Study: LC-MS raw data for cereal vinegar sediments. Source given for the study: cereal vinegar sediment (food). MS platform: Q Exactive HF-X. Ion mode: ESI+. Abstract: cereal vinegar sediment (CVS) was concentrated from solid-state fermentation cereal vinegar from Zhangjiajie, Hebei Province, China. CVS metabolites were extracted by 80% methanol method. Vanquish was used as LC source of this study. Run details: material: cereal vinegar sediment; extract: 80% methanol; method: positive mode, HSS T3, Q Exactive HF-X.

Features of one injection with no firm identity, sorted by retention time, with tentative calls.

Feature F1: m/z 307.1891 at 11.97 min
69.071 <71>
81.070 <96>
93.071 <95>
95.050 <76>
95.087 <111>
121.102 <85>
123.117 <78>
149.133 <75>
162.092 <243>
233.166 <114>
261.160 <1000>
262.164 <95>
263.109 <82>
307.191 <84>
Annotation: Best ion formula, uncertain: C18H27O4+. This scan alone may not settle the call. Some main peaks are unassigned, so the spectrum may be mixed.

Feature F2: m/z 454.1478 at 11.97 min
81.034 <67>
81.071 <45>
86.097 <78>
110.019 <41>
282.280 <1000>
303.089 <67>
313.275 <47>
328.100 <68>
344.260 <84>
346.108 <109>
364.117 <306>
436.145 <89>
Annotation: By mass alone: 86.097 C5H12N+, 81.034 C5H5O+.

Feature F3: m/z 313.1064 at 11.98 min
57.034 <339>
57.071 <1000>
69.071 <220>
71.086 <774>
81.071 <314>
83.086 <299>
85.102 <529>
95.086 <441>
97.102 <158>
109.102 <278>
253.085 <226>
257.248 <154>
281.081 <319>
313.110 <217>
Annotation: Best ion formula, uncertain: C18H17O5+. The call may need more than this one scan.
Peak assignments: 57.034 C3H5O+; 57.071 C4H9+; 69.071 C5H9+; 81.071 C6H9+; 83.086 C6H11+; 95.086 C7H11+; 281.081 C17H13O4+ loss of CH4O; 313.110 C18H17O5+ (precursor)
Candidates for C18H16O5 [M+H]+, with the chance of each: Puerol B, COc1ccc(C2=CC(=O)OC2Cc2ccc(O)cc2)c(O)c1 (0.09); COc1cc(O)ccc1C1=CC(=O)OC1Cc1ccc(O)cc1 (0.03); something else (0.88)

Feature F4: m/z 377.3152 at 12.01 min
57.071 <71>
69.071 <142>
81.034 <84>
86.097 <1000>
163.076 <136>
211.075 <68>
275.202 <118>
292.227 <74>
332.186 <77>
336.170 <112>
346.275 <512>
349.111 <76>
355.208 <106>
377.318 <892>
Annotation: Losses from the precursor: CH5N to 346.275. By mass alone: 86.097 C5H12N+, 81.034 C5H5O+, 69.071 C5H9+, 57.071 C4H9+. Candidate ion formulas, none certain: C23H41N2O2+ (57% of fragment height).

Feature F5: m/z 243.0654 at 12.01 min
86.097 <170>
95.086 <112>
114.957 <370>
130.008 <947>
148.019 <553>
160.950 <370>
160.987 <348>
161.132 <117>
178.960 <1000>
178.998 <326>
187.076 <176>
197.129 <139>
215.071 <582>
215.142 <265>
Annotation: Losses from the precursor: CO to 215.071. By mass alone: 86.097 C5H12N+.

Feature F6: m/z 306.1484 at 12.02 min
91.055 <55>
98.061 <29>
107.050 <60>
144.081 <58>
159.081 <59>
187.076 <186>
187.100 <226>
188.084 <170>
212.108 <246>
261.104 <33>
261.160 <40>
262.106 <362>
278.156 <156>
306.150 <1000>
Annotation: Losses from the precursor: CO to 278.156. By mass alone: 144.081 C10H10N+, 107.050 C7H7O+, 98.061 C5H8NO+, 91.055 C7H7+.

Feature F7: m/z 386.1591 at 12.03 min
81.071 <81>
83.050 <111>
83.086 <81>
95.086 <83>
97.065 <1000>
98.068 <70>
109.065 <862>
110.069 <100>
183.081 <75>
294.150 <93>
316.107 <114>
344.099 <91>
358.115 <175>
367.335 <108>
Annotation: Best ion formula, uncertain: C21H24NO6+. This ion alone may not settle the call.
Peak assignments: 81.071 C6H9+; 83.050 C5H7O+; 83.086 C6H11+; 95.086 C7H11+; 97.065 C6H9O+; 109.065 C7H9O+; 183.081 C13H11O+; 294.150 C19H20NO2+ loss of C2H4O4

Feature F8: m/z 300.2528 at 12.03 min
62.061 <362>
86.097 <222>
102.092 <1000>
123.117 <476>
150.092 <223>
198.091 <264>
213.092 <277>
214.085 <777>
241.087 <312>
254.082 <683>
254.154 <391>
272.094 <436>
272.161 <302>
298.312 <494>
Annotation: Best ion formula, uncertain: C17H34NO3+.

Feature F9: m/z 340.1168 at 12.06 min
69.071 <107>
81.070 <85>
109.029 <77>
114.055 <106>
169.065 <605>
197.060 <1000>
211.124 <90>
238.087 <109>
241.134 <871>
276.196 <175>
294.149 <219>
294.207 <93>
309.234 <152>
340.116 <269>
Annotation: By mass alone: 114.055 C5H8NO2+, 109.029 C6H5O2+, 81.070 C6H9+, 69.071 C5H9+.

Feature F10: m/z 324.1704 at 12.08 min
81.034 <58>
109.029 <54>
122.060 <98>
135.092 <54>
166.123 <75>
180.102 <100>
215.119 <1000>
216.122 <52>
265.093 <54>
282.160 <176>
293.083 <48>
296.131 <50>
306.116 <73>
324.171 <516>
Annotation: Losses from the precursor: C2H2O to 282.160. Candidate ion formulas, none certain: C19H22N3O2+ (72% of fragment height). Top candidate: [M+H]+ of C19H21N3O2. Assuming C19H22N3O2+: fragment formulas: 282.160 C17H20N3O+, 215.119 C13H15N2O+, 180.102 C10H14NO2+, 166.123 C10H16NO+, 135.092 C8H11N2+, 122.060 C7H8NO+, 109.029 C6H5O2+, 81.034 C5H5O+.

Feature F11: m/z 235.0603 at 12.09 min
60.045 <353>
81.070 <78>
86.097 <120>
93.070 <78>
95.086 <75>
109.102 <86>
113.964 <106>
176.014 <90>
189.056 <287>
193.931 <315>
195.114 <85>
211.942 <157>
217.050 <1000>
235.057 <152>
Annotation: Losses from the precursor: H2O to 217.050, CH2O2 to 189.056. By mass alone: 93.070 C7H9+, 81.070 C6H9+, 60.045 C2H6NO+.

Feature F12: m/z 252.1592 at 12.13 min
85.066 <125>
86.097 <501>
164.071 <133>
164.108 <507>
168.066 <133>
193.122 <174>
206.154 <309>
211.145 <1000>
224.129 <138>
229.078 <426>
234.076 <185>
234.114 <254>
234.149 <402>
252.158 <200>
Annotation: The ion is C14H22NO3+.

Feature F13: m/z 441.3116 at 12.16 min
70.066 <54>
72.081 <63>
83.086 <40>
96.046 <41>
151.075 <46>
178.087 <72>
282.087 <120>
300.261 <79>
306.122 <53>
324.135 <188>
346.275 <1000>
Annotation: By mass alone: 72.081 C4H10N+, 70.066 C4H8N+. Candidate ion formulas, none certain: C27H41N2O3+ (51% of fragment height).

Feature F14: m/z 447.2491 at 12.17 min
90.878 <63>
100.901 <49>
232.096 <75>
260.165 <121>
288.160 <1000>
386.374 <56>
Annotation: Candidate ion formulas, none certain: C24H35N2O6+ (70% of fragment height).

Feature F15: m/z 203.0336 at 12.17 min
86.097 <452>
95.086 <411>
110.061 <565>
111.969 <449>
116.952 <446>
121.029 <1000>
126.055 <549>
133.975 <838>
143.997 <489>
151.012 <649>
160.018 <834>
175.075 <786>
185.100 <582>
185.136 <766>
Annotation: By mass alone: 126.055 C6H8NO2+.
